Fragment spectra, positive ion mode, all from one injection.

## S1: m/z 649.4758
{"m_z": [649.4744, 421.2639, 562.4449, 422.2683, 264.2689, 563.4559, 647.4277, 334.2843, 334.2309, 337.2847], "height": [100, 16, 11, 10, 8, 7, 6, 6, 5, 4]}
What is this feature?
The ion is C35H66N2NaO7+. This scan alone may not settle the call. RT 12.2 min.

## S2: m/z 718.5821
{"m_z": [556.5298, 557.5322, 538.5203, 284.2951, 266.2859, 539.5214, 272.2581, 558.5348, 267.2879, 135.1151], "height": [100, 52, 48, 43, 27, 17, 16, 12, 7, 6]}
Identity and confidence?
A weak lead: HexCer 34:0;O3, C40H79NO9, [M+H]+. Estimated probability 0.57. RT 12.2 min.
Assigned peaks: 266.2859 C18H36N+ | 272.2581 C16H34NO2+ | 284.2951 C18H38NO+ | 538.5203 C34H68NO3+ | 556.5298 C34H70NO4+ | 557.5322 C38H69O2+

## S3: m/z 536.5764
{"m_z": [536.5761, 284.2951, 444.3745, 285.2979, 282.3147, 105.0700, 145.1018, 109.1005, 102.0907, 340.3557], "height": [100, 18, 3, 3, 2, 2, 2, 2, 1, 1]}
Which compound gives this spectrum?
Ion C36H74NO+, likely [M+H]+ of C36H73NO; structure open. This scan alone may not settle the call. Estimated probability 0.80. RT 12.3 min.
Assigned peaks: 102.0907 C5H12NO+ | 109.1005 C8H13+ | 282.3147 C19H40N+ | 284.2951 C18H38NO+ | 340.3557 C22H46NO+ | 536.5761 precursor
Possible structures for C36H73NO [M+H]+ (probability): N-octadecyloctadecanamide, CCCCCCCCCCCCCCCCCCNC(=O)CCCCCCCCCCCCCCCCC: 39% | 16-methyl-N-(16-methylheptadecyl)heptadecanamide, CC(C)CCCCCCCCCCCCCCCNC(=O)CCCCCCCCCCCCCCC(C)C: 7% | N-octadecan-3-yloctadecanamide, CCCCCCCCCCCCCCCCCC(=O)NC(CC)CCCCCCCCCCCCCCC: 3% | something else: 51%

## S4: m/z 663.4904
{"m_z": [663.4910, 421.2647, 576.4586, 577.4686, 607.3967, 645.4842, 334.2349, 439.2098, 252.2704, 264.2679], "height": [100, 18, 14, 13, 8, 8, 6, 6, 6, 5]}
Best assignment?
The ion is C36H68N2NaO7+. RT 12.3 min.

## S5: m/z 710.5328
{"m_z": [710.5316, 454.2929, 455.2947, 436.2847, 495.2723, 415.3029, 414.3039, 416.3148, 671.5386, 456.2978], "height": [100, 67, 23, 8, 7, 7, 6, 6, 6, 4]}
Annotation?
Best ion formula, uncertain: C42H73NNaO6+. This scan alone may not settle the call. Estimated probability 0.73. RT 12.4 min.
Assigned peaks: 415.3029 C21H44NaO6+ | 436.2847 C26H39NNaO3+ | 454.2929 C26H41NNaO4+ | 710.5316 precursor
Possible structures for C42H73NO6 [M+Na]+ (probability): CCCCCCCCCCCCCCCC(=O)OC1CCC2(C)C(CCC3C2CC(O)C2(C)C(C(C)CCC(=O)NCC(=O)O)CCC32)C1: 15% | CCCCCCCCCCCCCCCC(=O)OC1CCC2(C)C(C1)CC(O)C1C2CCC2(C)C(C(C)CCC(=O)NCC(=O)O)CCC12 (in silico): 5% | something else: 80%

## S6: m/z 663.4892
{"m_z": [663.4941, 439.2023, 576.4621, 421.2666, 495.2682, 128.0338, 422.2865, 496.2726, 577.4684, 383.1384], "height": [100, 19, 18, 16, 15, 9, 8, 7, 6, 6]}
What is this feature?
Best ion formula, uncertain: C36H68N2NaO7+. RT 12.4 min.

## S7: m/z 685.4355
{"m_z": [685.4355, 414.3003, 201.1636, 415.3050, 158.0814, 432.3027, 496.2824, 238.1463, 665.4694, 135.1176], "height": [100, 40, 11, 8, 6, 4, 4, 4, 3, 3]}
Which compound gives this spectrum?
Likely Tris(2,4-di-tert-butylphenyl)phosphate, CC(C)(C)c1ccc(OP(=O)(Oc2ccc(C(C)(C)C)cc2C(C)(C)C)Oc2ccc(C(C)(C)C)cc2C(C)(C)C)c(C(C)(C)C)c1 (C42H63O4P, [M+Na]+). This ion alone may not settle the call. Estimated probability 0.72. RT 12.4 min.
Assigned peaks: 135.1176 C10H15+ | 201.1636 C15H21+ | 685.4355 precursor

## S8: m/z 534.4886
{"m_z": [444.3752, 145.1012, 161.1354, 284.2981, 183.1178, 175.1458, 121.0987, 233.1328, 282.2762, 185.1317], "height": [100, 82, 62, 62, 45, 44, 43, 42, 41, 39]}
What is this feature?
Best ion formula, uncertain: C34H64NO3+. RT 12.5 min.

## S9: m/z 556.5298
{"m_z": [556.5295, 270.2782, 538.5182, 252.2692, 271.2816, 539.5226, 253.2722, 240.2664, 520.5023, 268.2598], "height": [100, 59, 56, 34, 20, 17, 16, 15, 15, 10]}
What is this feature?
Ion C34H70NO4+, likely [M+H]+ of C34H69NO4; structure open. This scan alone may not settle the call. Estimated probability 0.87. RT 12.6 min.
Assigned peaks: 252.2692 C17H34N+ | 270.2782 C17H36NO+ | 538.5182 C34H68NO3+ loss of H2O | 556.5295 precursor

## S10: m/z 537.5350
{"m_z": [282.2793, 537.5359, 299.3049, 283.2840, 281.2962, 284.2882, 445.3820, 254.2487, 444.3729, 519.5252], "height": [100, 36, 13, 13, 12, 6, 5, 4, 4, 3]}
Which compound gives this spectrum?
[M+H]+ of C34H68N2O2; a weak lead is N-[2-(hexadecanoylamino)ethyl]hexadecanamide, CCCCCCCCCCCCCCCC(=O)NCCNC(=O)CCCCCCCCCCCCCCC or something close to it. Likely class: Fatty Acyls. Estimated probability 0.66. RT 12.7 min.
Assigned peaks: 254.2487 C16H32NO+ | 281.2962 C18H37N2+ | 282.2793 C18H36NO+ | 299.3049 C18H39N2O+ | 537.5359 precursor
Possible structures for C34H68N2O2 [M+H]+ (probability): N-[2-(hexadecanoylamino)ethyl]hexadecanamide, CCCCCCCCCCCCCCCC(=O)NCCNC(=O)CCCCCCCCCCCCCCC: 66% | something else: 34%

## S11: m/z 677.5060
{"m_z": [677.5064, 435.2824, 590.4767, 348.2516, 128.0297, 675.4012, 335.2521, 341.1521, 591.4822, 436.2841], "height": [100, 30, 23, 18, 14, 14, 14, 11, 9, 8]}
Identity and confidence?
Best ion formula, uncertain: C37H70N2NaO7+. Estimated probability 0.56. RT 12.7 min.
Assigned peaks: 435.2824 C22H40N2NaO5+ | 677.5064 precursor
Possible structures for C37H70N2O7 [M+Na]+ (probability): CC(C)CCCCCCCCCCCC(=O)OC(CCCCCCCCCCCC(C)C)CC(=O)NCC(=O)NC(CO)C(=O)O: 29% | something else: 71%

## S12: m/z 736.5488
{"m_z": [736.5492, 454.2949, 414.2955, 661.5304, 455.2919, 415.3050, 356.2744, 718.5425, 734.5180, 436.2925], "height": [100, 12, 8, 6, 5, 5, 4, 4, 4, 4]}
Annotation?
Ion C44H75NNaO6+, likely [M+Na]+ of C44H75NO6; structure open. This scan alone may not settle the call. Estimated probability 0.84. RT 13.0 min.
Assigned peaks: 436.2925 C27H41NaO3+• | 661.5304 C40H71NO6+• | 718.5425 C44H73NNaO5+ loss of H2O | 736.5492 precursor
Possible structures for C44H75NO6 [M+Na]+ (probability): CCCCCCCCC=CCCCCCCCC(=O)OC1CCC2(C)C(CCC3C2CC(O)C2(C)C(C(C)CCC(=O)NCC(=O)O)CCC32)C1 (in silico): 6% | CCCCCCCCC=CCCCCCCCC(=O)OC1CCC2(C)C(C1)CC(O)C1C2CCC2(C)C(C(C)CCC(=O)NCC(=O)O)CCC12 (in silico): 4% | something else: 90%

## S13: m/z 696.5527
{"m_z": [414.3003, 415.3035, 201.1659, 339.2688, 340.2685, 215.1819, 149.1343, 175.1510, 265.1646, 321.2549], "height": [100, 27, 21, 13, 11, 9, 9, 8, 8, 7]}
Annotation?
Best ion formula, uncertain: C44H74NO5+. This scan alone may not settle the call. Estimated probability 0.86. RT 13.0 min.
Assigned peaks: 339.2688 C24H35O+ | 414.3003 C26H40NO3+

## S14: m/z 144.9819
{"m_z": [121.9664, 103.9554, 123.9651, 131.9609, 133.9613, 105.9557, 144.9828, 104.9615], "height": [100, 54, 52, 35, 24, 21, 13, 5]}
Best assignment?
Reads as inorganic or metal-containing ion. Estimated probability 0.80. RT 13.1 min.

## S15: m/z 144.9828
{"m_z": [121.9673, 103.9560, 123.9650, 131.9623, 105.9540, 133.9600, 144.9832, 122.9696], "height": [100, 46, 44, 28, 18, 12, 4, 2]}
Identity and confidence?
Reads as inorganic or metal-containing ion. Estimated probability 0.80. RT 13.3 min.

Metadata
Organism or sample type: Homo sapiens
Acquired on: maXis
Study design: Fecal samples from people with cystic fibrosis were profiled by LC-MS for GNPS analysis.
Clinical group: cystic fibrosis
Material: feces
Project: CF Fecal study
Tags: cystic fibrosis, fecal
MassIVE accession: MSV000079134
